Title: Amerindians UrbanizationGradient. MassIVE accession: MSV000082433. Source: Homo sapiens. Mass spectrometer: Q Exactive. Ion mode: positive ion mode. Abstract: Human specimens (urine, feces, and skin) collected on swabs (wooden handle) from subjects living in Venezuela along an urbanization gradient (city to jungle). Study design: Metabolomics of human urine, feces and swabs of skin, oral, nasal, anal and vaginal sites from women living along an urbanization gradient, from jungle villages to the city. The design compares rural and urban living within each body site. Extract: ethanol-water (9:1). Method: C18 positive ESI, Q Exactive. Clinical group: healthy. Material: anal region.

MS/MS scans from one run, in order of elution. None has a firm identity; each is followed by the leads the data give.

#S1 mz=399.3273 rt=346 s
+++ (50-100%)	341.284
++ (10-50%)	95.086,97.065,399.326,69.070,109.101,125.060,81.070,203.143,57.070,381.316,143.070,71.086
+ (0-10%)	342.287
C27H43O2+; most likely C27H42O2 as [M+H]+. No structure assigned. Confidence 0.75.
Peak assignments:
57.070 = C4H9+
69.070 = C5H9+
71.086 = C5H11+
81.070 = C6H9+
95.086 = C7H11+
97.065 = C6H9O+
109.101 = C8H13+
125.060 = C7H9O2+
203.143 = C14H19O+
341.284 = C24H37O+ (C3H6O lost)
381.316 = C27H41O+ (H2O lost)
399.326 = precursor

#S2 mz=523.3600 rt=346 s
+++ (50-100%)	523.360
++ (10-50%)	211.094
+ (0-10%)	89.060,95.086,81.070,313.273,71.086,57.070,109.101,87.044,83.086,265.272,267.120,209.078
Best ion formula, uncertain: C28H52NaO7+.
Peak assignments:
57.070 = C4H9+
71.086 = C5H11+
81.070 = C6H9+
83.086 = C6H11+
87.044 = C4H7O2+
95.086 = C7H11+
109.101 = C8H13+
209.078 = C9H14NaO4+
211.094 = C9H16NaO4+
267.120 = C12H20NaO5+
313.273 = C19H37O3+
523.360 = precursor

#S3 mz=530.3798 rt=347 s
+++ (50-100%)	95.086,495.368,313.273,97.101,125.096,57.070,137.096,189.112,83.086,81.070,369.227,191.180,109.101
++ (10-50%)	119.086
Best ion formula, uncertain: C30H53NNaO5+. This ion alone may not settle the call. Confidence 0.77.
Peak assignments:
57.070 = C4H9+
81.070 = C6H9+
83.086 = C6H11+
95.086 = C7H11+
97.101 = C7H13+
109.101 = C8H13+
119.086 = C9H11+
137.096 = C9H13O+
189.112 = C9H17O4+
191.180 = C14H23+
313.273 = C19H37O3+

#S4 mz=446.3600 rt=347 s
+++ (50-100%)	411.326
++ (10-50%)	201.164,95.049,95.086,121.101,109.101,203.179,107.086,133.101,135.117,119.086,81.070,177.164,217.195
Small ions: 135.117 C10H15+, 119.086 C9H11+, 109.101 C8H13+, 107.086 C8H11+, 95.086 C7H11+, 95.049 C6H7O+, 81.070 C6H9+.

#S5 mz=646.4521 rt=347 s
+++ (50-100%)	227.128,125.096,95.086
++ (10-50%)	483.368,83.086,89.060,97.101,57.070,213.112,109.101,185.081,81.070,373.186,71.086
Best ion formula, uncertain: C34H64NO10+.
Peak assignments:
57.070 = C4H9+
71.086 = C5H11+
81.070 = C6H9+
83.086 = C6H11+
95.086 = C7H11+
97.101 = C7H13+
109.101 = C8H13+
185.081 = C9H13O4+
213.112 = C11H17O4+
227.128 = C12H19O4+
373.186 = C18H29O8+
483.368 = C28H51O6+

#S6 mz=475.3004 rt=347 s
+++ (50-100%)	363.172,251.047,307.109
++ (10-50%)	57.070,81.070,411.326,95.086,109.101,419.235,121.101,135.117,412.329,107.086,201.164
Small ions: 135.117 C10H15+, 109.101 C8H13+, 107.086 C8H11+, 95.086 C7H11+, 81.070 C6H9+, 57.070 C4H9+.

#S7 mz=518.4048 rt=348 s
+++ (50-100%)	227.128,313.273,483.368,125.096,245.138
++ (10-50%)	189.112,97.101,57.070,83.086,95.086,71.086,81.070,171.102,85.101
Best ion formula, uncertain: C28H56NO7+.
Peak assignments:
57.070 = C4H9+
71.086 = C5H11+
81.070 = C6H9+
83.086 = C6H11+
85.101 = C6H13+
95.086 = C7H11+
97.101 = C7H13+
171.102 = C9H15O3+
189.112 = C9H17O4+
227.128 = C12H19O4+
245.138 = C12H21O5+
313.273 = C19H37O3+
483.368 = C28H51O6+ (H2O + NH3 lost)

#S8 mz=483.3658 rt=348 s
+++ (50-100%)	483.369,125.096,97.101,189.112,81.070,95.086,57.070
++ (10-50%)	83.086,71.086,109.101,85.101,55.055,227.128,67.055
Best ion formula, uncertain: C28H51O6+. Possibly formed in the source. Confidence 0.88.
Peak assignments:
55.055 = C4H7+
57.070 = C4H9+
67.055 = C5H7+
71.086 = C5H11+
81.070 = C6H9+
83.086 = C6H11+
85.101 = C6H13+
95.086 = C7H11+
97.101 = C7H13+
109.101 = C8H13+
189.112 = C9H17O4+
227.128 = C12H19O4+
483.369 = precursor

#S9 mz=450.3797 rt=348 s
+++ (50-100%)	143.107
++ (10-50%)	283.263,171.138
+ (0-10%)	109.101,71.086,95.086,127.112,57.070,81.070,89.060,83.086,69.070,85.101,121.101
Best ion formula, uncertain: C24H52NO6+. Confidence 0.59.
Possible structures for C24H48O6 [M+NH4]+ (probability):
38% 2-[2-[2-(2-decoxyethoxy)ethoxy]ethoxy]ethyl hexanoate, CCCCCCCCCCOCCOCCOCCOCCOC(=O)CCCCC
62% not listed
Peak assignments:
57.070 = C4H9+
69.070 = C5H9+
71.086 = C5H11+
81.070 = C6H9+
83.086 = C6H11+
95.086 = C7H11+
109.101 = C8H13+
127.112 = C8H15O+
143.107 = C8H15O2+
171.138 = C10H19O2+

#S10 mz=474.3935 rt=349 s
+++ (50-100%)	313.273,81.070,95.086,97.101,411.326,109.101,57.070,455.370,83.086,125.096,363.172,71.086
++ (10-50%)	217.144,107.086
C30H52NO3+; most likely C30H48O3 as [M+NH4]+. No structure assigned. Confidence 0.80.
Possible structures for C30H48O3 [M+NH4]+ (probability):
6% Ursolic acid, CC1CCC2(C(=O)O)CCC3(C)C(=CCC4C5(C)CCC(O)C(C)(C)C5CCC43C)C2C1C
4% Oleanolic acid, CC1(C)CCC2(C(=O)O)CCC3(C)C(=CCC4C5(C)CCC(O)C(C)(C)C5CCC43C)C2C1
3% Maprounic acid, CC1(C)CCC2(C(=O)O)CC=C3C(C)(CCC4C3(C)CCC3C(C)(C)C(O)CCC43C)C2C1
3% Katonic acid, CC1(C(=O)O)CCC2(C)CCC3(C)C(=CCC4C5(C)CCC(O)C(C)(C)C5CCC43C)C2C1
3% Bryonolic acid, CC1(C(=O)O)CCC2(C)CCC3(C)C4=C(CCC3(C)C2C1)C1(C)CCC(O)C(C)(C)C1CC4
81% not listed
Peak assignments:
57.070 = C4H9+
71.086 = C5H11+
81.070 = C6H9+
83.086 = C6H11+
95.086 = C7H11+
97.101 = C7H13+
107.086 = C8H11+
109.101 = C8H13+
313.273 = C19H37O3+
411.326 = C28H43O2+ (C2H9NO lost)

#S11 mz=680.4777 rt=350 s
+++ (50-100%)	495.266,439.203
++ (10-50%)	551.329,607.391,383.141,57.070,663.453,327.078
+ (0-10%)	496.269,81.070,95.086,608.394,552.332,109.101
[M+NH4]+ of C42H63O4P, probably Tris(2,4-di-tert-butylphenyl)phosphate, CC(C)(C)c1ccc(OP(=O)(Oc2ccc(C(C)(C)C)cc2C(C)(C)C)Oc2ccc(C(C)(C)C)cc2C(C)(C)C)c(C(C)(C)C)c1. Likely class: Organic phosphoric acids and derivatives. Confidence 0.84.
Possible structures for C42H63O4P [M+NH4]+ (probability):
84% Tris(2,4-di-tert-butylphenyl)phosphate, CC(C)(C)c1ccc(OP(=O)(Oc2ccc(C(C)(C)C)cc2C(C)(C)C)Oc2ccc(C(C)(C)C)cc2C(C)(C)C)c(C(C)(C)C)c1
16% not listed
Peak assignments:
57.070 = C4H9+
81.070 = C6H9+
95.086 = C7H11+
109.101 = C8H13+
327.078 = C18H16O4P+
383.141 = C22H24O4P+
439.203 = C26H32O4P+
495.266 = C30H40O4P+
551.329 = C34H48O4P+
607.391 = C38H56O4P+ (C4H11N lost)
663.453 = C42H64O4P+ (NH3 lost)

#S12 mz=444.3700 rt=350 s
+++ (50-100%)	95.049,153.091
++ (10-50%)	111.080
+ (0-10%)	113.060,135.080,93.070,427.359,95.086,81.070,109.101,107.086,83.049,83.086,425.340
Best ion formula, uncertain: C25H50NO5+. Confidence 0.69.
Peak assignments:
81.070 = C6H9+
83.049 = C5H7O+
93.070 = C7H9+
95.049 = C6H7O+
95.086 = C7H11+
107.086 = C8H11+
109.101 = C8H13+
111.080 = C7H11O+
113.060 = C6H9O2+
153.091 = C9H13O2+

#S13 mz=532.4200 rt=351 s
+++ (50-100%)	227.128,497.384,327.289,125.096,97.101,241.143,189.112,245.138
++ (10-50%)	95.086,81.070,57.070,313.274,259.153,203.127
Best ion formula, uncertain: C29H58NO7+.
Peak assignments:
57.070 = C4H9+
81.070 = C6H9+
95.086 = C7H11+
97.101 = C7H13+
189.112 = C9H17O4+
203.127 = C10H19O4+
227.128 = C12H19O4+
241.143 = C13H21O4+
245.138 = C12H21O5+
259.153 = C13H23O5+
313.274 = C19H37O3+
327.289 = C20H39O3+
497.384 = C29H53O6+ (H2O + NH3 lost)

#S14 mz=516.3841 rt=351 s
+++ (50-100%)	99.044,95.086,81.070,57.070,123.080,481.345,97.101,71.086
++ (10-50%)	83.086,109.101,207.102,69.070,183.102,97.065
Small ions: 109.101 C8H13+, 99.044 C5H7O2+, 97.101 C7H13+, 97.065 C6H9O+, 95.086 C7H11+, 83.086 C6H11+, 81.070 C6H9+, 71.086 C5H11+, 69.070 C5H9+, 57.070 C4H9+.

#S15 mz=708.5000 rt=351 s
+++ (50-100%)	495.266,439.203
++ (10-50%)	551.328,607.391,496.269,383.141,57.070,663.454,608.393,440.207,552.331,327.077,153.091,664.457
Small ions: 57.070 C4H9+.
